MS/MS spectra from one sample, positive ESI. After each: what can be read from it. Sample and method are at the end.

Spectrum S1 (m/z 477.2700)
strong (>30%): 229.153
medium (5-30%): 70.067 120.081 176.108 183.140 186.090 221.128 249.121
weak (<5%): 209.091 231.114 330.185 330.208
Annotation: C24H37N4O6+; most likely C24H36N4O6 as [M+H]+. No structure assigned. tR 11.4 min.

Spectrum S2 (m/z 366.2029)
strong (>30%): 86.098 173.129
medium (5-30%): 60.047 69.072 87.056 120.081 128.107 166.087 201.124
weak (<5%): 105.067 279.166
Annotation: Tentatively Ser-Leu-Phe, CC(C)CC(NC(=O)C(N)CO)C(=O)NC(Cc1ccccc1)C(=O)O or a related isomer (C18H27N3O5, [M+H]+). Likely class: Polypeptides. tR 11.6 min.
Peak formulas, by exact mass: 87.056 = C3H7N2O+; 120.081 = C8H10N+; 128.107 = C7H14NO+; 166.087 = C9H12NO2+; 173.129 = C8H17N2O2+ loss of C10H11NO3; 201.124 = C9H17N2O3+ loss of C9H11NO2
Possible structures for C18H27N3O5 [M+H]+ (probability): Ser-Leu-Phe, CC(C)CC(NC(=O)C(N)CO)C(=O)NC(Cc1ccccc1)C(=O)O (0.26); Ser-Ile-Phe, CCC(C)C(NC(=O)C(N)CO)C(=O)NC(Cc1ccccc1)C(=O)O (0.07); other (0.67)

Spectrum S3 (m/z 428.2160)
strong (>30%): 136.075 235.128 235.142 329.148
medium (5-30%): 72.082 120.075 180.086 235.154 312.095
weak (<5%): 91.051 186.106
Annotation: Best ion formula, uncertain: C23H30N3O5+. tR 11.6 min.
Peak formulas, by exact mass: 72.082 = C4H10N+; 136.075 = C8H10NO+; 180.086 = C6H14NO5+; 235.128 = C9H19N2O5+ loss of C14H11N; 235.154 = C11H23O5+ loss of C12H7N3; 329.148 = C18H21N2O4+ loss of C5H9NO
Possible structures for C23H29N3O5 [M+H]+ (probability): Tyr-Val-Phe, CC(C)C(NC(=O)C(N)Cc1ccc(O)cc1)C(=O)NC(Cc1ccccc1)C(=O)O (0.46); other (0.54)

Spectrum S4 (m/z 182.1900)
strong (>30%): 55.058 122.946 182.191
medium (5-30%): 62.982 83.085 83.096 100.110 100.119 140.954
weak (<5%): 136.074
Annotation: The ion is C12H24N+. Much of the strong signal is not assigned to this ion. tR 11.5 min.

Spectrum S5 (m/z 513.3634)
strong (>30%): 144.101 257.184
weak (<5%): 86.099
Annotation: The ion is C26H49N4O6+. This ion alone may not settle the call. tR 11.6 min.

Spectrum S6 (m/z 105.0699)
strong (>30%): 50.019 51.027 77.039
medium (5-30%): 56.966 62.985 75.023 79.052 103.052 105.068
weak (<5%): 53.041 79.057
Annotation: The ion is C8H9+. This scan alone may not settle the call. Much of the strong signal is not assigned to this ion. tR 11.5 min.

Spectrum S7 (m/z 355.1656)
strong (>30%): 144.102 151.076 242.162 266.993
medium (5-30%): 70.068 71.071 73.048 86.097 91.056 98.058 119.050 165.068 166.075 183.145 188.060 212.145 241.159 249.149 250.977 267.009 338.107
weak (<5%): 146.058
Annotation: Best ion formula, uncertain: C20H23N2O4+. tR 11.6 min.

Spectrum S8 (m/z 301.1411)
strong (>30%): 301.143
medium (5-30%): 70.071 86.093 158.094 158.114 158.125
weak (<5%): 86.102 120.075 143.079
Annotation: Best ion formula, uncertain: C18H21O4+. Possibly formed in the source. tR 11.4 min.

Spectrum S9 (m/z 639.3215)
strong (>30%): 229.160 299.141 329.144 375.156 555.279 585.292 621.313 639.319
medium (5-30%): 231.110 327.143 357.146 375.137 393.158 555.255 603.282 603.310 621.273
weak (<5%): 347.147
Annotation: Losses from the precursor: H2O to 621.313, 3 H2O to 585.292. tR 11.7 min.

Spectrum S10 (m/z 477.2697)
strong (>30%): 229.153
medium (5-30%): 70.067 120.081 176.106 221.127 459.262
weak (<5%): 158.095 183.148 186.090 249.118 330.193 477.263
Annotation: C24H37N4O6+; most likely C24H36N4O6 as [M+H]+. No structure assigned. tR 11.3 min.

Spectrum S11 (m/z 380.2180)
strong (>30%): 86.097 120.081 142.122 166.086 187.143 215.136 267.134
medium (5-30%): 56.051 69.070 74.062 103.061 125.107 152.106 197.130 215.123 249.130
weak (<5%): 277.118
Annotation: Tentatively Ile-Thr-Phe, CCC(C)C(N)C(=O)NC(C(=O)NC(Cc1ccccc1)C(=O)O)C(C)O or a related isomer (C19H29N3O5, [M+H]+). tR 11.4 min.
Peak formulas, by exact mass: 69.070 = C5H9+; 86.097 = C5H12N+; 120.081 = C8H10N+; 125.107 = C7H13N2+; 142.122 = C8H16NO+; 152.106 = C9H14NO+; 166.086 = C9H12NO2+; 197.130 = C10H17N2O2+ loss of C9H13NO3; 249.130 = C18H17O+ loss of CH13N3O4; 267.134 = C13H19N2O4+ loss of C6H11NO
Possible structures for C19H29N3O5 [M+H]+ (probability): Ile-Thr-Phe, CCC(C)C(N)C(=O)NC(C(=O)NC(Cc1ccccc1)C(=O)O)C(C)O (0.57); Leu-Thr-Phe, CC(C)CC(N)C(=O)NC(C(=O)NC(Cc1ccccc1)C(=O)O)C(C)O (0.08); other (0.35)

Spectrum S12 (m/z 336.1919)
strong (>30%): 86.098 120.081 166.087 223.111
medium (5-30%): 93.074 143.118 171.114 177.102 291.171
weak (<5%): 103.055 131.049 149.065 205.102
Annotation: Tentatively Ile-Gly-Phe, CCC(C)C(N)C(=O)NCC(=O)NC(Cc1ccccc1)C(=O)O or a related isomer (C17H25N3O4, [M+H]+). tR 11.4 min.
Peak formulas, by exact mass: 103.055 = C8H7+; 120.081 = C8H10N+; 143.118 = C7H15N2O+ loss of C10H11NO3; 166.087 = C9H12NO2+ loss of C8H14N2O2; 171.114 = C8H15N2O2+ loss of C9H11NO2; 177.102 = C10H13N2O+ loss of C7H13NO3; 291.171 = C16H23N2O3+ loss of CH3NO
Possible structures for C17H25N3O4 [M+H]+ (probability): Ile-Gly-Phe, CCC(C)C(N)C(=O)NCC(=O)NC(Cc1ccccc1)C(=O)O (0.58); Leu-Gly-Phe, CC(C)CC(N)C(=O)NCC(=O)NC(Cc1ccccc1)C(=O)O (0.15); other (0.27)

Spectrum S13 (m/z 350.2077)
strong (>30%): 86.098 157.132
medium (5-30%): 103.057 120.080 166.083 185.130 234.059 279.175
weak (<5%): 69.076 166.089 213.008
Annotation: The ion is C18H28N3O4+. tR 11.7 min.

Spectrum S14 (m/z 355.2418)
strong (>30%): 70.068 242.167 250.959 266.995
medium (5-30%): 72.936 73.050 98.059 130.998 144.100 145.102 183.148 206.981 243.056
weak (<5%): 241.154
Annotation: The ion is C18H32N3O4+. What was isolated is the M+1 isotope of that ion. tR 11.4 min.

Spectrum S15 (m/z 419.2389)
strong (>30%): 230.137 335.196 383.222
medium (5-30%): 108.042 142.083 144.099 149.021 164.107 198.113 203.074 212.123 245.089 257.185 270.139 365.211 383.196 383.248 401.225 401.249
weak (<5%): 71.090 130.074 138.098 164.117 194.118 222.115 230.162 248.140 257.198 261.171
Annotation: Best ion formula, uncertain: C19H35N2O8+. This scan alone may not settle the call. tR 11.3 min.

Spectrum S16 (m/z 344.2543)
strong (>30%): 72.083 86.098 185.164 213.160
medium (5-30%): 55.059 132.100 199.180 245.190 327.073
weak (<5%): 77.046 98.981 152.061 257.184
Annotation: Best ion formula, uncertain: C17H34N3O4+. This ion alone may not settle the call. Much of the strong signal is not assigned to this ion. tR 11.6 min.

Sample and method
Source given for the study: vinegar
Acquired on: Agilent 5977B,  TripleTOF5600
Sample metadata: material: commercial vinegar
Project: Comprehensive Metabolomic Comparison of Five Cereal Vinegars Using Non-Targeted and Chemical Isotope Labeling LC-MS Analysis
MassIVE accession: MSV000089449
